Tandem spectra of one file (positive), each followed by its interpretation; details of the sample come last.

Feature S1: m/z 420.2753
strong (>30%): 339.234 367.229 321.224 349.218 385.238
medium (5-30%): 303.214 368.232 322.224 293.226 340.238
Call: [M+NH4]+ of C24H34O5; probably Dehydrocholic acid, CC(CCC(=O)O)C1CCC2C3C(=O)CC4CC(=O)CCC4(C)C3CC(=O)C12C or a near isomer. Likely class: Steroids and steroid derivatives. (p = 0.85). Retention time: 141 s.
Possible structures for C24H34O5 [M+NH4]+ (probability): Dehydrocholic acid, CC(CCC(=O)O)C1CCC2C3C(=O)CC4CC(=O)CCC4(C)C3CC(=O)C12C (35%); CC(CCC(=O)O)C1CCC2C3CC(=O)C4CC(=O)CCC4(C)C3CC(=O)C12C (17%); 3,12,15-Trioxo-5beta-cholan-24-oic Acid, CC(CCC(=O)O)C1CC(=O)C2C3CCC4CC(=O)CCC4(C)C3CC(=O)C12C (8%); CC12C(=O)CC3C(C(=O)CC4(C)CC(=O)CCC34C)C1CCC2CCCC(=O)O (4%); none of these (36%)
Peaks: 293.226 C22H29+; 321.224 C23H29O+ (loss of CH9NO4); 339.234 C23H31O2+ (loss of CH7NO3); 349.218 C24H29O2+ (loss of H9NO3); 367.229 C24H31O3+ (loss of 2 H2O + NH3); 385.238 C24H33O4+ (loss of H2O + NH3)

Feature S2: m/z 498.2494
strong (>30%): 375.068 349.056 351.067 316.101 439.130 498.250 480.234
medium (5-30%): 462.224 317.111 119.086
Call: Mass differences fit H2O to 480.234, 2 H2O to 462.224. Retention time: 142 s.

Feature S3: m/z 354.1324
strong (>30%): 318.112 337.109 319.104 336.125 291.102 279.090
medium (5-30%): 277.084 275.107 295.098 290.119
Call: Ion formula probably C20H20NO5+. (p = 0.77). Retention time: 145 s.
Peaks: 275.107 C19H15O2+ (loss of CH5NO3); 277.084 C18H13O3+ (loss of C2H7NO2); 290.119 C19H16NO2+ (loss of CH2O2 + H2O); 291.102 C19H15O3+ (loss of CH5NO2); 295.098 C18H15O4+ (loss of C2H5NO); 318.112 C20H16NO3+ (loss of 2 H2O); 336.125 C20H18NO4+ (loss of H2O); 337.109 C20H17O5+ (loss of NH3)

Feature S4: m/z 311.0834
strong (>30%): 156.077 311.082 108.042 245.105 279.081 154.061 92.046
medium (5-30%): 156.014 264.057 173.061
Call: Likely Sulfadimethoxine, COc1cc(NS(=O)(=O)c2ccc(N)cc2)nc(OC)n1 (C12H14N4O4S, [M+H]+). Likely class: Benzene and substituted derivatives. (p = 0.79). Retention time: 147 s.
Possible structures for C12H14N4O4S [M+H]+ (probability): Sulfadimethoxine, COc1cc(NS(=O)(=O)c2ccc(N)cc2)nc(OC)n1 (79%); sulphamoprine, COc1cc(OC)nc(NS(=O)(=O)c2ccc(N)cc2)n1 (12%); Sulfadoxine, COc1ncnc(NS(=O)(=O)c2ccc(N)cc2)c1OC (6%); none of these (3%)
Peaks: 154.061 C6H8N3O2+; 156.077 C6H10N3O2+; 245.105 C12H13N4O2+ (loss of H2O2S); 311.082 precursor

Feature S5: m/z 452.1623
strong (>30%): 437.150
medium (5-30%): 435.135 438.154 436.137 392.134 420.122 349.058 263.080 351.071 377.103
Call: Mass differences fit NH3 to 435.135. Retention time: 151 s.

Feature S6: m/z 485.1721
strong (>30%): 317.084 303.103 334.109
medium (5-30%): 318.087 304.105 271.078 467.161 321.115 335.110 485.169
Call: Reads as iron adduct ion (FeC18H37O11+). This scan alone may not settle the call. (p = 0.67). Retention time: 153 s.

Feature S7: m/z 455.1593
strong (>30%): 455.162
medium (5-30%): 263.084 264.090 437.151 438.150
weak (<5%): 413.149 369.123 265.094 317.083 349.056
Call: Ion formula probably C27H23N2O5+. (p = 0.59). Retention time: 154 s.
Peaks: 369.123 C23H17N2O3+ (loss of C4H6O2); 413.149 C25H21N2O4+ (loss of C2H2O); 437.151 C27H21N2O4+ (loss of H2O); 455.162 precursor

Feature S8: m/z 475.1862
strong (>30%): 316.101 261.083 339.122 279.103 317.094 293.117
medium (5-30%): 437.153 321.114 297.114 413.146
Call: Unknown. Retention time: 154 s.

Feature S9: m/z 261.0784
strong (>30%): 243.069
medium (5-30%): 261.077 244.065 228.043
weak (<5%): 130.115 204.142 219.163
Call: Ion formula probably C14H13O5+. This scan alone may not settle the call. Retention time: 159 s.

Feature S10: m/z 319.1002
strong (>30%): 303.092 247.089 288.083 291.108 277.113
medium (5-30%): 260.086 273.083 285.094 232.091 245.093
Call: Composition C20H15O4+; not identified further. This scan alone may not settle the call. Much of the strong signal is not assigned to this ion. Retention time: 160 s.

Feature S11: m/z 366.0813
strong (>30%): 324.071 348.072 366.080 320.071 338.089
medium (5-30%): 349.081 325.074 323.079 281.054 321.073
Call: Ion C20H16NO4S+, likely [M+H]+ of C20H15NO4S; structure open. (p = 0.87). Retention time: 162 s.
Peaks: 320.071 C19H14NO2S+ (loss of CH2O2); 324.071 C18H14NO3S+ (loss of C2H2O); 348.072 C20H14NO3S+ (loss of H2O); 366.080 precursor

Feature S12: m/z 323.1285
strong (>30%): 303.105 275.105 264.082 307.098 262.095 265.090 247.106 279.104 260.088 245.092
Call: Ion formula probably C20H19O4+. Much of the strong signal is not assigned to this ion. Retention time: 163 s.

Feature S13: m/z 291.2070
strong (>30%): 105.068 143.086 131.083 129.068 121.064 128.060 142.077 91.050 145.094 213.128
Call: Ranked ion formulas (unconfirmed): C17H27N2O2+ (score 0.34, explains 72%). Retention time: 165 s.

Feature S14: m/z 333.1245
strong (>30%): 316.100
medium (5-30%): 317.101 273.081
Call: Reads as metal adduct ion. (p = 0.72). Retention time: 166 s.

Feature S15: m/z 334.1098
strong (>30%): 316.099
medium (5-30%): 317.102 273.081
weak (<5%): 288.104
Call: Mass differences fit H2O to 316.099. Ranked ion formulas (unconfirmed): C20H16NO4+ (score 0.83, explains 89%); C14H22Cl2N3O2+ (score 0.09, explains 91%). The first would be C20H15NO4 as [M+H]+. Assuming C20H16NO4+: main product ions: 316.099 C20H14NO3+, 288.104 C19H14NO2+. Retention time: 167 s.

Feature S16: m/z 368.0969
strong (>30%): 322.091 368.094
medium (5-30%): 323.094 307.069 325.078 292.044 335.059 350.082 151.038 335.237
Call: Mass differences fit CH2O2 to 322.091. Ranked ion formulas (unconfirmed): C20H18NO4S+ (score 0.49, explains 83%). Retention time: 168 s.

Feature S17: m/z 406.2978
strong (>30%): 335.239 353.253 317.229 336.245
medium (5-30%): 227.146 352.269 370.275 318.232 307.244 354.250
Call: Ion C24H40NO4+, likely [M+H]+ of C24H39NO4; structure open. Likely class: Steroids and steroid derivatives. (p = 0.83). Retention time: 171 s.
Possible structures for C24H39NO4 [M+H]+ (probability): CC(CCC(N)=O)C1CCC2C3C(=O)CC4CC(O)CCC4(C)C3CC(O)C12C (in silico) (15%); none of these (85%)
Peaks: 307.244 C23H31+ (loss of CH9NO4); 317.229 C24H29+ (loss of H11NO4); 335.239 C24H31O+ (loss of H9NO3); 370.275 C24H36NO2+ (loss of 2 H2O)

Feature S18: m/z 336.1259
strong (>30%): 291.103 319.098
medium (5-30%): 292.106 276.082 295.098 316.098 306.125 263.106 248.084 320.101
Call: Mass differences fit NH3 to 319.098, CH3NO to 291.103. Retention time: 172 s.

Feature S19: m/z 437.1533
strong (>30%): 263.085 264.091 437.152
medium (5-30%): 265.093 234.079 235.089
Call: Ranked ion formulas (unconfirmed): C19H25N4O6S+ (score 0.09, explains 100%). Retention time: 173 s.

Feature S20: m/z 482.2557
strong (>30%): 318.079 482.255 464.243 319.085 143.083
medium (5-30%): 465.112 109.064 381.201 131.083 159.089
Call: Ion formula probably C28H36NO6+. This scan alone may not settle the call. Much of the strong signal is not assigned to this ion. Retention time: 174 s.

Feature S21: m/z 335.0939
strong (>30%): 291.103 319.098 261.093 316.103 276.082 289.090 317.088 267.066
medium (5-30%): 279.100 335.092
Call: Composition C20H15O5+; not identified further. Retention time: 174 s.

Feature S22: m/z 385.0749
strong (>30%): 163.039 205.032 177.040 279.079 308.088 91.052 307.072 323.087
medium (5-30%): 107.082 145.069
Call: No confident match or formula. Retention time: 177 s.

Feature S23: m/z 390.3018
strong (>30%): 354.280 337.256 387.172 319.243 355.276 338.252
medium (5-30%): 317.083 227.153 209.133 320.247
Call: Ion formula probably C24H40NO3+. Likely class: Steroids and steroid derivatives. (p = 0.76). Retention time: 183 s.
Possible structures (probability): CC(CCC(N)=O)C1CCC2C3C(O)CC4CC(O)CCC4(C)C3CC(O)C12C as [M+H-H2O]+ (30%); CC(CCC(N)=O)C1CCC2C3C(=O)CC4CC(O)CCC4(C)C3CCC12C as [M+H]+ (4%); none of these (66%)
Peaks: 209.133 C16H17+; 319.243 C24H31+ (loss of H9NO3); 337.256 C24H33O+ (loss of 2 H2O + NH3); 354.280 C24H36NO+ (loss of 2 H2O)

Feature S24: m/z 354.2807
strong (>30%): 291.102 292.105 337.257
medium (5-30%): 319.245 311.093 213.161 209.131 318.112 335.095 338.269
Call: Ion formula probably C24H36NO+. Another ion of the same compound would help confirm this. Much of the strong signal is not assigned to this ion. Retention time: 184 s.

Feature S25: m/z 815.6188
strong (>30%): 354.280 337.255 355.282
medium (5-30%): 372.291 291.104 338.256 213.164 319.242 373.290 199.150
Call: Ion C48H83N2O8+, likely [2M+H]+ of C24H41NO4; structure open. Likely class: Steroids and steroid derivatives. Another ion of the same compound would help confirm this. (p = 0.75). Retention time: 184 s.
Peaks: 199.150 C15H19+; 213.164 C16H21+; 354.280 C24H36NO+; 372.291 C24H38NO2+; 373.290 C28H37+

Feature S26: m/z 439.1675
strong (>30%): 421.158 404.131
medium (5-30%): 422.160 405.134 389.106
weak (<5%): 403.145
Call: Mass differences fit H2O to 421.158, H2O + NH3 to 404.131. Ranked ion formulas (unconfirmed): C27H23N2O4+ (score 0.26, explains 96%); C21H29Cl2N4O2+ (score 0.09, explains 96%); C19H27N4O6S+ (score 0.09, explains 93%). Retention time: 185 s.

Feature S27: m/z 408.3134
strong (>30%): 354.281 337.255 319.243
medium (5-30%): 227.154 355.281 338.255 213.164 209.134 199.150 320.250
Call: Tentatively CC(CCC(N)=O)C1CCC2C3C(O)CC4CC(O)CCC4(C)C3CC(O)C12C or a related isomer (C24H41NO4, [M+H]+). Likely class: Steroids and steroid derivatives. (p = 0.52). Retention time: 186 s.
Possible structures for C24H41NO4 [M+H]+ (probability): CC(CCC(N)=O)C1CCC2C3C(O)CC4CC(O)CCC4(C)C3CC(O)C12C (41%); CC(CCC(=O)O)C1CCC2C3C(O)CC4CC(N)CCC4(C)C3CC(O)C12C (7%); none of these (52%)
Peaks: 199.150 C15H19+; 209.134 C16H17+; 213.164 C16H21+; 319.243 C24H31+ (loss of H11NO4); 337.255 C24H33O+ (loss of H9NO3); 354.281 C24H36NO+ (loss of 3 H2O); 355.281 C21H39O4+ (loss of C3H3N)

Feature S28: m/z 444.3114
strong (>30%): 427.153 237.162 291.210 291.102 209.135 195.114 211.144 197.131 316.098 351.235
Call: Unknown. Retention time: 187 s.

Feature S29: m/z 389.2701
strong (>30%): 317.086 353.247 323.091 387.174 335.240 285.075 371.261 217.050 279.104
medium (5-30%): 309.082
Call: Ion formula probably C24H37O4+. Much of the strong signal is not assigned to this ion. Retention time: 187 s.

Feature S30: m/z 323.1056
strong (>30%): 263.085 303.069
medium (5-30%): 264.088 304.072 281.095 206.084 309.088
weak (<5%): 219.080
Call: Mass differences fit C2H2O to 281.095, C2H4O2 to 263.085. Retention time: 189 s.

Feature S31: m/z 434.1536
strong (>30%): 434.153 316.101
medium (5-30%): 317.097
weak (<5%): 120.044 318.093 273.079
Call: No annotation. Retention time: 191 s.

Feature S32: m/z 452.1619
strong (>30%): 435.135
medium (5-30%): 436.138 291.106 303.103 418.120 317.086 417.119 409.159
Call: Mass differences fit NH3 to 435.135. Ranked ion formulas (unconfirmed): C27H22N3O4+ (score 0.57, explains 97%). Assuming C27H22N3O4+: peaks explained: 435.135 C27H19N2O4+, 418.120 C26H16N3O3+, 417.119 C27H17N2O3+, 409.159 C26H21N2O3+, 303.103 C20H15O3+. Retention time: 195 s.

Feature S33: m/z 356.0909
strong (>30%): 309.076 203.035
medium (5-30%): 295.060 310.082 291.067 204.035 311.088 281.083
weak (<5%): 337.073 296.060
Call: Ion formula probably C19H15O7+. What was isolated is the M+1 isotope of that ion. (p = 0.51). Retention time: 198 s.

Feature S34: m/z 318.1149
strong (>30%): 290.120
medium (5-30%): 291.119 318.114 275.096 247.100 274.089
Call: Ion C20H16NO3+, likely [M+H]+ of C20H15NO3; structure open. This scan alone may not settle the call. (p = 0.72). Retention time: 201 s.
Peaks: 274.089 C18H12NO2+ (loss of C2H4O); 290.120 C19H16NO2+ (loss of CO); 318.114 precursor

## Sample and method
Sample origin: Streptomyces sp. QL37
MS platform: microTOF LC
Preparation in this study: Culture extracts diluted 1:10 and analysed by microTOF LC-MS; media controls diluted 1:10 or 1:100.
Study design: Extracts of Streptomyces sp. QL37 wild type, lug gene mutants and strains with lug genes expressed from an ermE promoter were grown on MM and R5 media and analysed alongside media controls and a lugdunomycin standard. The design tests the role of lug genes in lugdunomycin production.
Genotype: knockout of lugOIV
Medium: R5 medium
Dataset: Streptomyces species QL37 standards
